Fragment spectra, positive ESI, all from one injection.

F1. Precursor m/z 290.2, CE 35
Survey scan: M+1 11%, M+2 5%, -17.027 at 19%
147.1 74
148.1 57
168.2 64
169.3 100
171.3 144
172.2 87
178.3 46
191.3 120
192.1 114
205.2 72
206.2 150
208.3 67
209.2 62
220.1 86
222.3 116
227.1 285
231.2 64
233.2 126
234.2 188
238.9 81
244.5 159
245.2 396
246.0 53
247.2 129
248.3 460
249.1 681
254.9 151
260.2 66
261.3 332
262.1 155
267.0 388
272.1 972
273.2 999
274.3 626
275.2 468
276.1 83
Ion formula probably C14H28NO5+. The call may need more than this one scan. Elutes at 1330 s.

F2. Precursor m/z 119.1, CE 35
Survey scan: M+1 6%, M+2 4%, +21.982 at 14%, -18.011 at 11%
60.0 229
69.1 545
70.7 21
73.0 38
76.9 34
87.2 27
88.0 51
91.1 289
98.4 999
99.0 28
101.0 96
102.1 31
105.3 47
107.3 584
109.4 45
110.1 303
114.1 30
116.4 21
Ion formula probably C6H15O2+. The call may need more than this one scan. Elutes at 1131 s.

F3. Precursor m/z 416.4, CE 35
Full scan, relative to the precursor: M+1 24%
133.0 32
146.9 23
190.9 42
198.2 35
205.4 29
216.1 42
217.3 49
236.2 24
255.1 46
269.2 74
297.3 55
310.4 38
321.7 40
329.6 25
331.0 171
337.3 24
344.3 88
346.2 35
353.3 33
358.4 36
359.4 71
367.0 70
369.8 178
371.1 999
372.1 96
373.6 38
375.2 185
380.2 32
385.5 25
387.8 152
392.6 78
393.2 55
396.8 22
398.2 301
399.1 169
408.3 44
Ion formula probably C24H50NO4+. The call may need more than this one scan. Elutes at 1331 s.

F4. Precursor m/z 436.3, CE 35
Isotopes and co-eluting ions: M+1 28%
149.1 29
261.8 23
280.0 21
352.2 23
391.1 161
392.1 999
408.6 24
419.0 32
Ion formula probably C26H46NO4+. The call may need more than this one scan. Elutes at 1220 s.

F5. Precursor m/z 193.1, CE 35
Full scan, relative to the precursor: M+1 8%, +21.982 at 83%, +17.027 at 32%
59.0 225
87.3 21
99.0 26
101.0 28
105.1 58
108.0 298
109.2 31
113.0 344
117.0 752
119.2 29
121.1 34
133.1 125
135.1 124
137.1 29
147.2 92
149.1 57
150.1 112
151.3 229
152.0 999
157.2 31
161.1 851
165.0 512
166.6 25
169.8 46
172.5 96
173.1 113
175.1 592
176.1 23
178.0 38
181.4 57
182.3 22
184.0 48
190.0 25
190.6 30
Ion formula probably C9H21O4+. The call may need more than this one scan. Elutes at 1254 s.

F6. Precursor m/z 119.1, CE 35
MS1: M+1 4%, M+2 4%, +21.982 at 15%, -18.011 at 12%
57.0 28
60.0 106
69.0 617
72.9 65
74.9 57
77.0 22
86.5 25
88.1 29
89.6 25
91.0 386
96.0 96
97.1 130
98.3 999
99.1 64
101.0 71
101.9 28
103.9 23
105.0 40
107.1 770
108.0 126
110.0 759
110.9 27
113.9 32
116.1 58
Ion formula probably C6H15O2+. The call may need more than this one scan. Elutes at 1311 s.

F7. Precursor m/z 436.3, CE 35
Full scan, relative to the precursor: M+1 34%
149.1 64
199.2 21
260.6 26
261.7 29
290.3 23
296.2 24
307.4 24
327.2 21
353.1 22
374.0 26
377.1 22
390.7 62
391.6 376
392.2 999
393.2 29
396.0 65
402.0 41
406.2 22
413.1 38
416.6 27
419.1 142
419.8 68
Ion formula probably C26H46NO4+. The call may need more than this one scan. Elutes at 1311 s.

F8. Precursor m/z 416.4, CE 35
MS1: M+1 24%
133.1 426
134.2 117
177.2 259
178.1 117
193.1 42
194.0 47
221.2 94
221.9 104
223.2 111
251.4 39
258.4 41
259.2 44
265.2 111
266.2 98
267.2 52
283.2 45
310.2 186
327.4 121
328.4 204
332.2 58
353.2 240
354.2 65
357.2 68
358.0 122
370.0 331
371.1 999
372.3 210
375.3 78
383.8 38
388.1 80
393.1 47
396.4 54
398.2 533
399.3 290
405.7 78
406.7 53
Ion formula probably C24H50NO4+. The call may need more than this one scan. Elutes at 1238 s.

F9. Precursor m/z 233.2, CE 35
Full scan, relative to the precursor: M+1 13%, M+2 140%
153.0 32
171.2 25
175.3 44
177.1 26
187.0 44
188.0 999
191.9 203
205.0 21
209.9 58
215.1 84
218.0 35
Ion formula probably C11H25N2O3+. The call may need more than this one scan. Elutes at 1357 s.

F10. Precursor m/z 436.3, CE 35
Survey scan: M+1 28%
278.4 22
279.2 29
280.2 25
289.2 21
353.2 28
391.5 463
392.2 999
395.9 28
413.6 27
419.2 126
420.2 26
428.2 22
Ion formula probably C26H46NO4+. The call may need more than this one scan. Elutes at 1285 s.

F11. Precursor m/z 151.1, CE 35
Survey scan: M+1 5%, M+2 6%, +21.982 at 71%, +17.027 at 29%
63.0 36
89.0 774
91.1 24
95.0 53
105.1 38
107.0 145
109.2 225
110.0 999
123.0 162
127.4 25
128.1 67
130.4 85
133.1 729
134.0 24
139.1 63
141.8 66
Ion formula probably C6H15O4+. The call may need more than this one scan. Elutes at 1290 s.

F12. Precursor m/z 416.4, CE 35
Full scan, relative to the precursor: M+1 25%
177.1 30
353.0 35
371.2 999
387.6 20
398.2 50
Ion formula probably C24H50NO4+. The call may need more than this one scan. Elutes at 1197 s.

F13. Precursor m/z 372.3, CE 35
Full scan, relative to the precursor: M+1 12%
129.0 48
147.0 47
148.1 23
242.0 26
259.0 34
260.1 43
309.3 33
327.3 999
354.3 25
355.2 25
Ion formula probably C16H38NO8+. The call may need more than this one scan. Elutes at 1148 s.

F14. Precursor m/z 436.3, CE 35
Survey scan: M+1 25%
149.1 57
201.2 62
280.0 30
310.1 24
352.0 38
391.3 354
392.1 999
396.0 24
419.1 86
Ion formula probably C26H46NO4+. The call may need more than this one scan. Elutes at 1176 s.

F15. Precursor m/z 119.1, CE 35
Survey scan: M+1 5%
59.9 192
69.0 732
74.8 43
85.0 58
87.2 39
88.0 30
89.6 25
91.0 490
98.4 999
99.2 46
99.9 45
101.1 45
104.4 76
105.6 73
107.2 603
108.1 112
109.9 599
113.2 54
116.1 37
Ion formula probably C6H15O2+. The call may need more than this one scan. Elutes at 1211 s.

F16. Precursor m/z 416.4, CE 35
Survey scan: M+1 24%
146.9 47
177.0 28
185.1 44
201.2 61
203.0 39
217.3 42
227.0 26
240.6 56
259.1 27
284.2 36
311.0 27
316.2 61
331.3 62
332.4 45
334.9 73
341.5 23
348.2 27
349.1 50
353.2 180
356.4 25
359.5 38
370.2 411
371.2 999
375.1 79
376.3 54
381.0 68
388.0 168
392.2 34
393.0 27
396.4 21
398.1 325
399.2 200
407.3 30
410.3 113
Ion formula probably C24H50NO4+. The call may need more than this one scan. Elutes at 1278 s.

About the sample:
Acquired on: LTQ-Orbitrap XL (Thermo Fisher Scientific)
Sample metadata: blank or medium control
Data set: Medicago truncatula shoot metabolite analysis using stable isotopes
